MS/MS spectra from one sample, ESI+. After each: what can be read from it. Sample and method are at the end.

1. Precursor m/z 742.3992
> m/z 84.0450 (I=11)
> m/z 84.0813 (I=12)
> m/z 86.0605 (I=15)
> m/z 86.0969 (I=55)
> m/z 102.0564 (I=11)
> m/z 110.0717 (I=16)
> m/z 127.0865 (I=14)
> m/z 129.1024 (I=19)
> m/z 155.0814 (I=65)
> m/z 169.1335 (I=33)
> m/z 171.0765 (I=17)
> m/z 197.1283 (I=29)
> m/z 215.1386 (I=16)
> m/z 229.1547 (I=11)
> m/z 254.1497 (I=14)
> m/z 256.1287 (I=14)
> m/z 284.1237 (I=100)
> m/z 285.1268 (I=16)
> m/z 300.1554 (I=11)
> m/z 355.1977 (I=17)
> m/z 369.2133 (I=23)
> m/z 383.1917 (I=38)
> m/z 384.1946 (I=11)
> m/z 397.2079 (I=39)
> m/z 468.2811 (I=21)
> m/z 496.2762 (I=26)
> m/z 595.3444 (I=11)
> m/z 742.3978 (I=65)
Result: Tentatively CCC(C)C(NC(=O)C(CCC(=O)O)NC(=O)CNC(=O)C1CCCN1C(=O)C(N)C(C)C)C(=O)NC(C(=O)NC(CCC(=O)O)C(=O)O)C(C)C or a related isomer (C33H55N7O12, [M+H]+). Confidence 0.52. tR 103 s.
Possible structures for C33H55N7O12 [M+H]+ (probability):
CCC(C)C(NC(=O)C(CCC(=O)O)NC(=O)CNC(=O)C1CCCN1C(=O)C(N)C(C)C)C(=O)NC(C(=O)NC(CCC(=O)O)C(=O)O)C(C)C 0.52
CC(C)CC(NC(=O)C(CCC(=O)O)NC(=O)CNC(=O)C1CCCN1C(=O)C(N)C(C)C)C(=O)NC(C(=O)NC(CCC(=O)O)C(=O)O)C(C)C (in silico) 0.03
none of these 0.45
Peaks:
84.0450 C4H6NO+
84.0813 C5H10N+
86.0605 C4H8NO+
86.0969 C5H12N+
110.0717 C5H8N3+
127.0865 C6H11N2O+
129.1024 C6H13N2O+
155.0814 C7H11N2O2+
169.1335 C9H17N2O+
171.0765 C7H11N2O3+
197.1283 C10H17N2O2+
215.1386 C10H19N2O3+
229.1547 C11H21N2O3+
254.1497 C12H20N3O3+
256.1287 C11H18N3O4+
284.1237 C12H18N3O5+
300.1554 C13H22N3O5+
355.1977 C16H27N4O5+
742.3978 precursor

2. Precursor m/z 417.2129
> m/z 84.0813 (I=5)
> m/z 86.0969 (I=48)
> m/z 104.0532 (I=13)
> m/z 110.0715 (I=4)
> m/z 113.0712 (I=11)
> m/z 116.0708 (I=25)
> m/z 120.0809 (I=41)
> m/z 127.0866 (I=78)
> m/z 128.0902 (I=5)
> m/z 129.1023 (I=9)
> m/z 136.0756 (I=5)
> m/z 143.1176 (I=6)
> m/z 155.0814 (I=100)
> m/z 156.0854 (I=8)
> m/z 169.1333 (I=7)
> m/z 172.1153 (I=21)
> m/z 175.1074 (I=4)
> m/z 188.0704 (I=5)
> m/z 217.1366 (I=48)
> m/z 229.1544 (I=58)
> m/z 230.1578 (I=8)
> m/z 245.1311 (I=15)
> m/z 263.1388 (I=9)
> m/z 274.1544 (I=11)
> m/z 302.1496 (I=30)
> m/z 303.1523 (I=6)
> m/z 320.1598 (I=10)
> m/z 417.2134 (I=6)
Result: Small ions: 169.1333 C9H17N2O+, 155.0814 C7H11N2O2+, 143.1176 C7H15N2O+, 136.0756 C8H10NO+, 129.1023 C6H13N2O+, 127.0866 C6H11N2O+, 120.0809 C8H10N+, 116.0708 C5H10NO2+, 113.0712 C5H9N2O+, 86.0969 C5H12N+, 84.0813 C5H10N+. Formula candidates: C21H29N4O5+ (score 0.19, explains 72%). tR 107 s.

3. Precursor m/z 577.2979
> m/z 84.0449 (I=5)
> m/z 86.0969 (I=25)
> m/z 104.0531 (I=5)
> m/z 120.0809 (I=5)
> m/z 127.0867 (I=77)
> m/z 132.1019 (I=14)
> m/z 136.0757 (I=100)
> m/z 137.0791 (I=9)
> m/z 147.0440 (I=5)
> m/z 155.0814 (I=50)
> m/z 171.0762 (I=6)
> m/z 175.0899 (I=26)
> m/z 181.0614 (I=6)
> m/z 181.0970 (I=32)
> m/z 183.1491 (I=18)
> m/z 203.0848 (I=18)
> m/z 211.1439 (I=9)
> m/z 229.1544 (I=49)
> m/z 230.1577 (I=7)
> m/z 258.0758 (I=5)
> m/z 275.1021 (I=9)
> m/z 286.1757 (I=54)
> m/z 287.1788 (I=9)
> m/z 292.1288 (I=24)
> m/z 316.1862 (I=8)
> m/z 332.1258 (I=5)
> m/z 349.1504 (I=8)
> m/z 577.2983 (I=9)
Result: Small ions: 171.0762 C7H11N2O3+, 155.0814 C7H11N2O2+, 136.0757 C8H10NO+, 132.1019 C6H14NO2+, 127.0867 C6H11N2O+, 120.0809 C8H10N+, 86.0969 C5H12N+. Formula candidates: C27H41N6O8+ (score 0.37, explains 92%). tR 101 s.

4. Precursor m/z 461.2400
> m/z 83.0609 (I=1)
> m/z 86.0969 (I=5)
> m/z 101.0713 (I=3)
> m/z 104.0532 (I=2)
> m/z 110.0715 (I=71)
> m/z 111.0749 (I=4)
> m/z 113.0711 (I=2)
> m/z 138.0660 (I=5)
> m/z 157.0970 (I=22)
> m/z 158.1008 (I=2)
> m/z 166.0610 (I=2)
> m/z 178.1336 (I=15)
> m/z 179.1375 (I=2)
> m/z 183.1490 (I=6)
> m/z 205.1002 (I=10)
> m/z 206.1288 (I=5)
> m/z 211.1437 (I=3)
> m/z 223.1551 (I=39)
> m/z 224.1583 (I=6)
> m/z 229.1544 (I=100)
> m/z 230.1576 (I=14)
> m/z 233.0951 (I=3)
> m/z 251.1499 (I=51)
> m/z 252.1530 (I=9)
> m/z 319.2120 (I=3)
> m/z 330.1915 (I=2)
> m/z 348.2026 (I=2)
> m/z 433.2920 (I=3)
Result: Small ions: 157.0970 C7H13N2O2+, 138.0660 C6H8N3O+, 110.0715 C5H8N3+, 86.0969 C5H12N+. tR 107 s.

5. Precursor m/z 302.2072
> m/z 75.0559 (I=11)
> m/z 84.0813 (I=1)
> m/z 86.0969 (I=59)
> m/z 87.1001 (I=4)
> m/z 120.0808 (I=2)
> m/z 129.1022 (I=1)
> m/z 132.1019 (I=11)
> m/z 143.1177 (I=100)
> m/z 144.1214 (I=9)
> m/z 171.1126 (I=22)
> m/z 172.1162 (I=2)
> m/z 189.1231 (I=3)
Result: Tentatively Gly-Leu-Ile, CCC(C)C(NC(=O)C(CC(C)C)NC(=O)CN)C(=O)O or a related isomer (C14H27N3O4, [M+H]+). Confidence 0.50. tR 106 s.
Possible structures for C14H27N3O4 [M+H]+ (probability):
Gly-Ile-Ile, CCC(C)C(NC(=O)C(NC(=O)CN)C(C)CC)C(=O)O 0.17
Gly-Leu-Ile, CCC(C)C(NC(=O)C(CC(C)C)NC(=O)CN)C(=O)O 0.05
Gly-Ile-Leu, CCC(C)C(NC(=O)CN)C(=O)NC(CC(C)C)C(=O)O 0.04
none of these 0.74
Peaks:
75.0559 C2H7N2O+
86.0969 C5H12N+
132.1019 C6H14NO2+
143.1177 C7H15N2O+
171.1126 C8H15N2O2+

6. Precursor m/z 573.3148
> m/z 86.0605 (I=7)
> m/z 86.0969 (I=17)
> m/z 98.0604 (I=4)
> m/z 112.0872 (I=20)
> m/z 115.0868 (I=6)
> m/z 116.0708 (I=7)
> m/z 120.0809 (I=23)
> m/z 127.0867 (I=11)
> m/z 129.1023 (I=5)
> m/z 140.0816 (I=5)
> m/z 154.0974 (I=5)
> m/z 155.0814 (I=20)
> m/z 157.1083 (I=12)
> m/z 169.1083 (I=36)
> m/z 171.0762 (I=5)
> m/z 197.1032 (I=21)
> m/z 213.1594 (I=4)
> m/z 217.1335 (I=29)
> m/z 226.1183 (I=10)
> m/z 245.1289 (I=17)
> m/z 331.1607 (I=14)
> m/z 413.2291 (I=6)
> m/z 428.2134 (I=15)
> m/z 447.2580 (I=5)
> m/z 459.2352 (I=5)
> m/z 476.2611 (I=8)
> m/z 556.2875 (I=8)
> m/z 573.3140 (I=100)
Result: Tentatively NC(N)=NCCCC(N)C(=O)NCC(=O)N1CCCC1C(=O)NC(Cc1ccccc1)C(=O)N1CCCC1C(=O)O or a related isomer (C27H40N8O6, [M+H]+). Confidence 0.50. tR 100 s.
Possible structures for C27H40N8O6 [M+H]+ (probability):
NC(N)=NCCCC(N)C(=O)NCC(=O)N1CCCC1C(=O)NC(Cc1ccccc1)C(=O)N1CCCC1C(=O)O 0.10
none of these 0.90
Peaks:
86.0605 C4H8NO+
86.0969 C5H12N+
98.0604 C5H8NO+
112.0872 C5H10N3+
115.0868 C5H11N2O+
116.0708 C5H10NO2+
120.0809 C8H10N+
127.0867 C6H11N2O+
129.1023 C6H13N2O+
140.0816 C6H10N3O+
154.0974 C7H12N3O+
155.0814 C7H11N2O2+
157.1083 C6H13N4O+
169.1083 C7H13N4O+
171.0762 C7H11N2O3+
197.1032 C8H13N4O2+
213.1594 C11H21N2O2+
217.1335 C13H17N2O+
226.1183 C10H16N3O3+
245.1289 C14H17N2O2+
331.1607 C13H23N4O6+
413.2291 C21H29N6O3+
428.2134 C16H28N8O6+•
447.2580 C21H33N7O4+•
459.2352 C22H31N6O5+
476.2611 C22H34N7O5+ (C5H7NO lost)
556.2875 C27H38N7O6+ (NH3 lost)
573.3140 precursor

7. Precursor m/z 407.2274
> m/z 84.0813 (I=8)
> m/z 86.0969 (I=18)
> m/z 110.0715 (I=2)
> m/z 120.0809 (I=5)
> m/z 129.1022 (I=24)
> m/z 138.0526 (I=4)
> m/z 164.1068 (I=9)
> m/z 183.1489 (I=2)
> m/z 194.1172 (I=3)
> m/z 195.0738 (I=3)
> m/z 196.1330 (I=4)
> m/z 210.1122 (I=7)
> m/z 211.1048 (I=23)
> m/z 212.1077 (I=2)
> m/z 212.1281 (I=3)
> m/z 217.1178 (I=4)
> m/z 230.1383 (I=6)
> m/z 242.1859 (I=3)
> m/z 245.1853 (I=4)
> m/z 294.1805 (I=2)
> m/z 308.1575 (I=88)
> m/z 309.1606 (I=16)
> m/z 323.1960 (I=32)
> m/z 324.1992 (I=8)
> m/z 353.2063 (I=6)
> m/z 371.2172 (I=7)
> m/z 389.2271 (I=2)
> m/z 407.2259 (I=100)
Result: Best ion formula, uncertain: C18H32N4NaO5+. Another ion of the same compound would help confirm this. Confidence 0.58. tR 100 s.
Peaks:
84.0813 C5H10N+
86.0969 C5H12N+
120.0809 C8H10N+
129.1022 C6H13N2O+
138.0526 C5H9NNaO2+
164.1068 C10H14NO+
196.1330 C11H18NO2+
210.1122 C11H16NO3+
211.1048 C8H16N2NaO3+
217.1178 C9H17N2O4+
230.1383 C11H20NO4+
245.1853 C12H25N2O3+
308.1575 C13H23N3NaO4+ (C5H9NO lost)
323.1960 C17H27N2O4+ (CH5N2NaO lost)
353.2063 C18H29N2O5+ (H3N2Na lost)
407.2259 precursor

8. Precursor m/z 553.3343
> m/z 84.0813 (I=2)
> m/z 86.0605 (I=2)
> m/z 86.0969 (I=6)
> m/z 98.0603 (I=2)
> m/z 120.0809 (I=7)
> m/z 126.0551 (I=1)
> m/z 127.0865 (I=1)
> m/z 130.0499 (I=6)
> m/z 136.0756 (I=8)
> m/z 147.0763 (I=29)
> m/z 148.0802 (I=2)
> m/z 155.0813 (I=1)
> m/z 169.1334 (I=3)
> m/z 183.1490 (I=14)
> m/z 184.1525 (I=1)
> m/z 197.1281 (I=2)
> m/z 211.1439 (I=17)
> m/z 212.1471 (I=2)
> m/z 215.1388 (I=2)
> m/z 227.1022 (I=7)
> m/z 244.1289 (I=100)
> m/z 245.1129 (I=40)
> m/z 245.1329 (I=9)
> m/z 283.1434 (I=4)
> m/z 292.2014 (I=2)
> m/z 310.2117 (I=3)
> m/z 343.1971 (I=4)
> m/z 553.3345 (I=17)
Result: Tentatively CC(C)CC(N)C(=O)N1CCCC1C(=O)NC(C(=O)N1CCCC1C(=O)NC(CCC(N)=O)C(=O)O)C(C)C or a related isomer (C26H44N6O7, [M+H]+). Confidence 0.58. tR 100 s.
Possible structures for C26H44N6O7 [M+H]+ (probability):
CC(C)CC(N)C(=O)N1CCCC1C(=O)NC(C(=O)N1CCCC1C(=O)NC(CCC(N)=O)C(=O)O)C(C)C 0.58
CCC(C)C(N)C(=O)N1CCCC1C(=O)NC(C(=O)N1CCCC1C(=O)NC(CCC(N)=O)C(=O)O)C(C)C (in silico) 0.05
none of these 0.37
Peaks:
86.0969 C5H12N+
120.0809 C8H10N+
130.0499 C5H8NO3+
136.0756 C8H10NO+
147.0763 C5H11N2O3+
183.1490 C10H19N2O+
211.1439 C11H19N2O2+
227.1022 C10H15N2O4+
244.1289 C10H18N3O4+
245.1129 C10H17N2O5+
343.1971 C15H27N4O5+
553.3345 precursor

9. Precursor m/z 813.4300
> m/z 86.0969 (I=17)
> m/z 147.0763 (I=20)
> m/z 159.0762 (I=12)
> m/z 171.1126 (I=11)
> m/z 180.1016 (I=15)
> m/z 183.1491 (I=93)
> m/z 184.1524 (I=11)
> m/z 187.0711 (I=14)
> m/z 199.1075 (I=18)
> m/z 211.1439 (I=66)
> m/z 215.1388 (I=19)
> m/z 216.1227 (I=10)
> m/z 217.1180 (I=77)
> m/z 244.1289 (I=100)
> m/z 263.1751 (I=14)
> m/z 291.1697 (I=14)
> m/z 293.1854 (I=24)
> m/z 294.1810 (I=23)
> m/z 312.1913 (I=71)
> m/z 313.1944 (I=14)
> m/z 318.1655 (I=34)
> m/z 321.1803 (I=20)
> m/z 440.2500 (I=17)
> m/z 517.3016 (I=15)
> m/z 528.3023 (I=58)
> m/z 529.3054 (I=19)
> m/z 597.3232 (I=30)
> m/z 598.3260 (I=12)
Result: Small ions: 171.1126 C8H15N2O2+, 159.0762 C6H11N2O3+, 147.0763 C5H11N2O3+, 86.0969 C5H12N+. tR 104 s.

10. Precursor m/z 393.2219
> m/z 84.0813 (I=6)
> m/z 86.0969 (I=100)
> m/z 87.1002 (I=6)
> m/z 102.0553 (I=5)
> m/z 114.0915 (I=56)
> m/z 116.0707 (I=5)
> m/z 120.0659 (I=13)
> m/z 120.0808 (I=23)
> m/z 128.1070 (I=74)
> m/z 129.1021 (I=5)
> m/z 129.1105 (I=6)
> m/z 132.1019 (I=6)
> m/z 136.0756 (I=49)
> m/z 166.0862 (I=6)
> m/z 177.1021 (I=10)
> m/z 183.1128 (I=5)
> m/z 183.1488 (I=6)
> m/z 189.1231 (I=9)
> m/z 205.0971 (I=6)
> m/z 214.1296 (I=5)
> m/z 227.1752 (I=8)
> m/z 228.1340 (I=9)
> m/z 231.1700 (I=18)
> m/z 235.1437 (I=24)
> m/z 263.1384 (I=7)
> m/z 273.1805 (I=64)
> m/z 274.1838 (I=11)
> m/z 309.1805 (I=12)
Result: Neutral losses: C6H10O5 to 231.1700. Small ions: 136.0756 C8H10NO+, 132.1019 C6H14NO2+, 129.1021 C6H13N2O+, 128.1070 C7H14NO+, 120.0808 C8H10N+, 120.0659 C4H10NO3+, 114.0915 C6H12NO+, 102.0553 C4H8NO2+, 86.0969 C5H12N+, 84.0813 C5H10N+. tR 109 s.

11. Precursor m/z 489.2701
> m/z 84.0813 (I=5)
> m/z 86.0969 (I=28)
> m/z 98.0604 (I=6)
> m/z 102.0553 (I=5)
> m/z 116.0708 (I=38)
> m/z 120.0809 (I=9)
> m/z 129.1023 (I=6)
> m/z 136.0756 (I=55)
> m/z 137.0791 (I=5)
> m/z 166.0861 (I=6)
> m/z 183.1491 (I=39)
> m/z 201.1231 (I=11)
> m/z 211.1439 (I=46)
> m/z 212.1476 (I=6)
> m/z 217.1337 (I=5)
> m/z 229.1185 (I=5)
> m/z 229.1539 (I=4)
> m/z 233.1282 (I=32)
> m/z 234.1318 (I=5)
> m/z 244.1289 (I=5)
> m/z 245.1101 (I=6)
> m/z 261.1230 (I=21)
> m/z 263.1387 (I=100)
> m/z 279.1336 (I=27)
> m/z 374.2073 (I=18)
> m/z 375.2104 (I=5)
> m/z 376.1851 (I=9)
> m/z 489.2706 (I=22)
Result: Small ions: 136.0756 C8H10NO+, 129.1023 C6H13N2O+, 120.0809 C8H10N+, 116.0708 C5H10NO2+, 102.0553 C4H8NO2+, 98.0604 C5H8NO+, 86.0969 C5H12N+. Formula candidates: C25H37N4O6+ (score 0.22, explains 91%). tR 108 s.

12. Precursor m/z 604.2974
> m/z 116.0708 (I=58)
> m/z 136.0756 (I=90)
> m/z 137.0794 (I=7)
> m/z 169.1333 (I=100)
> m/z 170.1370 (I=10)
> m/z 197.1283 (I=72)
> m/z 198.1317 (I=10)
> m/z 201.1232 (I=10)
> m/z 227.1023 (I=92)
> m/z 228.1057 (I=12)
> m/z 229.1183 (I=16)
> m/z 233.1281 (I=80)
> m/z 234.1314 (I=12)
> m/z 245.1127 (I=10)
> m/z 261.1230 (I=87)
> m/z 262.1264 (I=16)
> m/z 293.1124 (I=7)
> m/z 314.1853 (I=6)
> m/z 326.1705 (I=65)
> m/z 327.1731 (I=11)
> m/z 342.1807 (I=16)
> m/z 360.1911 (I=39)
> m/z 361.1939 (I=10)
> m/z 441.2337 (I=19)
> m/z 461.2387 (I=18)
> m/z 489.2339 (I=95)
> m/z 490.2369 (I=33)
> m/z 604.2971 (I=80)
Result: [M+H]+ of C29H41N5O9; probably beta-casochemotide-1, CC(C)C(NC(=O)C1CCCN1C(=O)C(N)Cc1ccc(O)cc1)C(=O)NC(CCC(=O)O)C(=O)N1CCCC1C(=O)O or a near isomer. Confidence 0.78. tR 100 s.
Possible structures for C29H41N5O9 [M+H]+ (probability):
beta-casochemotide-1, CC(C)C(NC(=O)C1CCCN1C(=O)C(N)Cc1ccc(O)cc1)C(=O)NC(CCC(=O)O)C(=O)N1CCCC1C(=O)O 0.78
none of these 0.22
Peaks:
116.0708 C5H10NO2+
136.0756 C8H10NO+
169.1333 C9H17N2O+
197.1283 C10H17N2O2+
201.1232 C9H17N2O3+
227.1023 C10H15N2O4+
229.1183 C10H17N2O4+
233.1281 C13H17N2O2+
245.1127 C10H17N2O5+
261.1230 C14H17N2O3+
293.1124 C14H17N2O5+
314.1853 C18H24N3O2+
326.1705 C15H24N3O5+
342.1807 C19H24N3O3+
360.1911 C19H26N3O4+
441.2337 C20H33N4O7+
461.2387 C23H33N4O6+
489.2339 C24H33N4O7+
604.2971 precursor

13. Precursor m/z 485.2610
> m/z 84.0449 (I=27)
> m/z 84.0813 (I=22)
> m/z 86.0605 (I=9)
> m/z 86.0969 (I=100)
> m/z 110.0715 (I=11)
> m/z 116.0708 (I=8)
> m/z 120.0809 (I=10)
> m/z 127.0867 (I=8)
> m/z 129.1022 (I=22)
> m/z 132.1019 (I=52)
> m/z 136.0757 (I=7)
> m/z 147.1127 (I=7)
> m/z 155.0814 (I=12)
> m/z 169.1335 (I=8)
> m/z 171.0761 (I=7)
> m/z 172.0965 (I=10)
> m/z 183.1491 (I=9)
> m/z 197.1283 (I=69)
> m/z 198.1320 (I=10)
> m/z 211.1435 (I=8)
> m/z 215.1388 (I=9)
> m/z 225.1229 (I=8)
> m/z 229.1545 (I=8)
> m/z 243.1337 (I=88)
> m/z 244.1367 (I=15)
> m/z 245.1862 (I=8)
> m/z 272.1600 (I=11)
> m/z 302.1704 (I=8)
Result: Best ion formula, uncertain: C22H37N4O8+. Confidence 0.77. tR 102 s.
Peaks:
84.0449 C4H6NO+
84.0813 C5H10N+
86.0605 C4H8NO+
86.0969 C5H12N+
110.0715 C5H8N3+
116.0708 C5H10NO2+
120.0809 C8H10N+
127.0867 C6H11N2O+
129.1022 C6H13N2O+
132.1019 C6H14NO2+
136.0757 C8H10NO+
147.1127 C6H15N2O2+
155.0814 C7H11N2O2+
169.1335 C9H17N2O+
171.0761 C7H11N2O3+
172.0965 C8H14NO3+
183.1491 C10H19N2O+
197.1283 C10H17N2O2+
211.1435 C11H19N2O2+
215.1388 C10H19N2O3+
225.1229 C11H17N2O3+
229.1545 C11H21N2O3+
243.1337 C11H19N2O4+
245.1862 C12H25N2O3+
272.1600 C12H22N3O4+
302.1704 C13H24N3O5+

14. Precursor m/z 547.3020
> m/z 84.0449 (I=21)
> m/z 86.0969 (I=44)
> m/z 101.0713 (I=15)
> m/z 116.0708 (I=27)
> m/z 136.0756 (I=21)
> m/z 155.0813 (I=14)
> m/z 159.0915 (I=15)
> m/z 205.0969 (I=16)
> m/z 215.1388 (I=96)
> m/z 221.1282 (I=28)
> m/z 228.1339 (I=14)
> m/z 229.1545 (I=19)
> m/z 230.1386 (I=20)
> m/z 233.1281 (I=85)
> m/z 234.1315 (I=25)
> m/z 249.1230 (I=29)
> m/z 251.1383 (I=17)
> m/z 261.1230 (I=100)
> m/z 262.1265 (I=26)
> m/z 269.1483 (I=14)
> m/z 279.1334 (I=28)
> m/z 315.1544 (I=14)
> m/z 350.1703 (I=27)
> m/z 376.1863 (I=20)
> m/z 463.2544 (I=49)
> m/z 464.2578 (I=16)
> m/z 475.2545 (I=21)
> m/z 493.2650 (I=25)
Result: Best ion formula, uncertain: C26H47N2O8S+. This spectrum alone may not be enough to confirm it. Confidence 0.60. tR 102 s.
Peaks:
84.0449 C4H6NO+
86.0969 C5H12N+
101.0713 C4H9N2O+
116.0708 C5H10NO2+
136.0756 C8H10NO+
155.0813 C7H11N2O2+
159.0915 C10H11N2+
205.0969 C11H13N2O2+
215.1388 C10H19N2O3+
221.1282 C12H17N2O2+
229.1545 C11H21N2O3+
230.1386 C11H20NO4+
233.1281 C13H17N2O2+
249.1230 C13H17N2O3+
251.1383 C13H19N2O3+
261.1230 C14H17N2O3+
279.1334 C14H19N2O4+
315.1544 C14H23N2O6+

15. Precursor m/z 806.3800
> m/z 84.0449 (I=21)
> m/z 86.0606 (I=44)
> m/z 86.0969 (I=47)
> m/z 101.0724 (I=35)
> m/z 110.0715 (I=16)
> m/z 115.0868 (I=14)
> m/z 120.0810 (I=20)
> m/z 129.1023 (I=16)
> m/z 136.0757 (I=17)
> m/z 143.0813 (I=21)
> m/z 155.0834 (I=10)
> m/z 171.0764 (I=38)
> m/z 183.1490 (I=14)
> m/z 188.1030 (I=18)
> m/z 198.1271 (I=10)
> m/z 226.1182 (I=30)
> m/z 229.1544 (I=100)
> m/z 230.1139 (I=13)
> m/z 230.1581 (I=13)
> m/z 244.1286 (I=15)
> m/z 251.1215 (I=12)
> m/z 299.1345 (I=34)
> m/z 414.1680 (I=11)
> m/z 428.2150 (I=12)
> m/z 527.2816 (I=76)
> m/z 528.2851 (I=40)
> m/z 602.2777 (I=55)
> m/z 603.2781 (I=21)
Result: Small ions: 171.0764 C7H11N2O3+, 143.0813 C6H11N2O2+, 136.0757 C8H10NO+, 129.1023 C6H13N2O+, 120.0810 C8H10N+, 115.0868 C5H11N2O+, 110.0715 C5H8N3+, 86.0969 C5H12N+, 86.0606 C4H8NO+, 84.0449 C4H6NO+. tR 109 s.

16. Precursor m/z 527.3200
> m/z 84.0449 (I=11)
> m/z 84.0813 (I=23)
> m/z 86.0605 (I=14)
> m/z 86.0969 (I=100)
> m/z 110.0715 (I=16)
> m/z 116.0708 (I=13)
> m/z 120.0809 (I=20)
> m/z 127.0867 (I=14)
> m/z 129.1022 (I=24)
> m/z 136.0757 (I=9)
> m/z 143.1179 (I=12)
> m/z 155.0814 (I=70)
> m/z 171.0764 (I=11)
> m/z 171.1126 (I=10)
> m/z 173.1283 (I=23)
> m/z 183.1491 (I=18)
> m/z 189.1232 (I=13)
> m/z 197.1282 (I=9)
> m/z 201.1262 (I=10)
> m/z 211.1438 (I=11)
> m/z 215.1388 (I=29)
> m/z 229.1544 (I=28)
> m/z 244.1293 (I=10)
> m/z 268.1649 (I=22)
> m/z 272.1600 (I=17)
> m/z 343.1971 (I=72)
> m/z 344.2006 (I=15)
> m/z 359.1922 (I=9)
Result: Small ions: 173.1283 C8H17N2O2+, 171.1126 C8H15N2O2+, 171.0764 C7H11N2O3+, 155.0814 C7H11N2O2+, 143.1179 C7H15N2O+, 136.0757 C8H10NO+, 129.1022 C6H13N2O+, 127.0867 C6H11N2O+, 120.0809 C8H10N+, 116.0708 C5H10NO2+, 110.0715 C5H8N3+, 86.0969 C5H12N+, 86.0605 C4H8NO+, 84.0813 C5H10N+, 84.0449 C4H6NO+. tR 109 s.

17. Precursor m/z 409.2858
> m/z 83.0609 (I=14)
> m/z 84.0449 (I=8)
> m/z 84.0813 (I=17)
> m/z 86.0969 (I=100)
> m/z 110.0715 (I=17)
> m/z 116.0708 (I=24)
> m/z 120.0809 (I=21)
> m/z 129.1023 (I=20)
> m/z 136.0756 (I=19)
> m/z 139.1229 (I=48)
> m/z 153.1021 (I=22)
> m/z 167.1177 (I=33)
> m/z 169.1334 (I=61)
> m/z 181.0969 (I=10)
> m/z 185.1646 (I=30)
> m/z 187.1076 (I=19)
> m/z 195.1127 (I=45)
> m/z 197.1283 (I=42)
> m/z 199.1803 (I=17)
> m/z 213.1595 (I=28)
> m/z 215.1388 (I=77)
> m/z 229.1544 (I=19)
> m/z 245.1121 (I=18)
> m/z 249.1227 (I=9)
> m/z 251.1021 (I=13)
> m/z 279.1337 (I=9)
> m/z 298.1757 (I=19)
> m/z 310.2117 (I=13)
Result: Small ions: 169.1334 C9H17N2O+, 167.1177 C9H15N2O+, 153.1021 C8H13N2O+, 139.1229 C8H15N2+, 136.0756 C8H10NO+, 129.1023 C6H13N2O+, 120.0809 C8H10N+, 116.0708 C5H10NO2+, 110.0715 C5H8N3+, 86.0969 C5H12N+, 84.0813 C5H10N+, 84.0449 C4H6NO+, 83.0609 C4H7N2+. tR 107 s.

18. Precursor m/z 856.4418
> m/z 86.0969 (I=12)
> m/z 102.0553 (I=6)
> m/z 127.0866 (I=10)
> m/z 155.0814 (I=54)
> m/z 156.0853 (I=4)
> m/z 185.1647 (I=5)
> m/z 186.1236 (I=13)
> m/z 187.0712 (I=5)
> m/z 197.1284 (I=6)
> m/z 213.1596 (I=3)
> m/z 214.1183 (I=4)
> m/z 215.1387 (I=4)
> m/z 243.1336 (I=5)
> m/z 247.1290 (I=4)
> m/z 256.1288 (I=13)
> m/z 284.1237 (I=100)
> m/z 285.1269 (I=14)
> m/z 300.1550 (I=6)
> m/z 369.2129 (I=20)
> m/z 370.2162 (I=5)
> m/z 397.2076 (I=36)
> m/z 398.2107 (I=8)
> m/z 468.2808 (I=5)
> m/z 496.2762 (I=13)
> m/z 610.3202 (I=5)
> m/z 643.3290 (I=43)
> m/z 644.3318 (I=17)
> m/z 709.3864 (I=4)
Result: Ion C37H62N9O14+, likely [M+H]+ of C37H61N9O14; structure open. Confidence 0.81. tR 104 s.
Possible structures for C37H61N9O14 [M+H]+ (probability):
CCC(C)C(NC(=O)C(CCC(=O)O)NC(=O)CNC(=O)C1CCCN1C(=O)C(NC(=O)C(N)CC(N)=O)C(C)C)C(=O)NC(C(=O)NC(CCC(=O)O)C(=O)O)C(C)C (in silico) 0.07
CC(C)CC(NC(=O)C(CCC(=O)O)NC(=O)CNC(=O)C1CCCN1C(=O)C(NC(=O)C(N)CC(N)=O)C(C)C)C(=O)NC(C(=O)NC(CCC(=O)O)C(=O)O)C(C)C (in silico) 0.04
none of these 0.89
Peaks:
86.0969 C5H12N+
102.0553 C4H8NO2+
127.0866 C6H11N2O+
155.0814 C7H11N2O2+
185.1647 C10H21N2O+
186.1236 C8H16N3O2+
187.0712 C7H11N2O4+
197.1284 C10H17N2O2+
214.1183 C9H16N3O3+
215.1387 C10H19N2O3+
243.1336 C11H19N2O4+
256.1288 C11H18N3O4+
284.1237 C12H18N3O5+
300.1550 C13H22N3O5+
643.3290 C28H47N6O11+

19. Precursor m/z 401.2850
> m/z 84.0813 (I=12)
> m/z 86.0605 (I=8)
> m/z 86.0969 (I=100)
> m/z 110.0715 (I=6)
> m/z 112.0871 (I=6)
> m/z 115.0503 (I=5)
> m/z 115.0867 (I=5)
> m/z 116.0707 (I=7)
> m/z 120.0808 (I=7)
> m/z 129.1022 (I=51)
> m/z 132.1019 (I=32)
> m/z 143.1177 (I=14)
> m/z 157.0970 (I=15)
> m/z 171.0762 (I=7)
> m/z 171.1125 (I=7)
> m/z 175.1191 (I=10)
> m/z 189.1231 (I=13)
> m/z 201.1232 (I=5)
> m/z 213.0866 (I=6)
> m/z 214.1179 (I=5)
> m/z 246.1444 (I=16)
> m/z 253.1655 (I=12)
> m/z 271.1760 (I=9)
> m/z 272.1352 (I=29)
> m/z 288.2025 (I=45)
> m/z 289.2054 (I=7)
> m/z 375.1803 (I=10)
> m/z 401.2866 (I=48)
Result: Small ions: 171.1125 C8H15N2O2+, 171.0762 C7H11N2O3+, 157.0970 C7H13N2O2+, 143.1177 C7H15N2O+, 132.1019 C6H14NO2+, 129.1022 C6H13N2O+, 120.0808 C8H10N+, 116.0707 C5H10NO2+, 115.0867 C5H11N2O+, 112.0871 C5H10N3+, 110.0715 C5H8N3+, 86.0969 C5H12N+, 86.0605 C4H8NO+, 84.0813 C5H10N+. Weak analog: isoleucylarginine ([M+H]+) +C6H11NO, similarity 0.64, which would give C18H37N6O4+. tR 100 s.

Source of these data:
MS platform: Q-Exactive
Preparation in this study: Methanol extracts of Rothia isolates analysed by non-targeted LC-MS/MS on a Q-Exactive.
Extract: methanol
Run type: medium control
Study: Rothia Isolates
Repository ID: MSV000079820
